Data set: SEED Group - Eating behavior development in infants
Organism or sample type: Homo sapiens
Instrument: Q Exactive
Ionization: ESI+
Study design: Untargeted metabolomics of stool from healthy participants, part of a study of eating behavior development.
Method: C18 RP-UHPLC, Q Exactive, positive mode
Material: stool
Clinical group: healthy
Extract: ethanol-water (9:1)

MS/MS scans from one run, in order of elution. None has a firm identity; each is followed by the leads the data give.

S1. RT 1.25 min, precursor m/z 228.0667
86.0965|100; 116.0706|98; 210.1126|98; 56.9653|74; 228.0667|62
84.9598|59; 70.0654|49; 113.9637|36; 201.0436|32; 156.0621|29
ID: Tentative composition C8H15NNaO3S+. Another ion of the same compound would help confirm this. Confidence 0.64.
Peaks: 70.0654 C4H8N+; 86.0965 C5H12N+; 116.0706 C5H10NO2+; 156.0621 C5H11NNaO3+ (loss of C3H4S); 228.0667 precursor

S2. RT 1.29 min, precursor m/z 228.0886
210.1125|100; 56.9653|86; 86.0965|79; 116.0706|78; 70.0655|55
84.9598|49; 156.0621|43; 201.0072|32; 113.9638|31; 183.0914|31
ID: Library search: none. Formula: undetermined. By mass alone: 116.0706 C5H10NO2+, 86.0965 C5H12N+, 70.0655 C4H8N+. Possible markers: 86.0965 (leucine or isoleucine immonium), 70.0655 (proline immonium).

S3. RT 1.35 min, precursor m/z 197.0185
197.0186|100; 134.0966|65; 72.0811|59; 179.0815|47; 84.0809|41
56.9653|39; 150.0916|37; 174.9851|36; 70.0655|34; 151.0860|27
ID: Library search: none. Formula: undetermined.
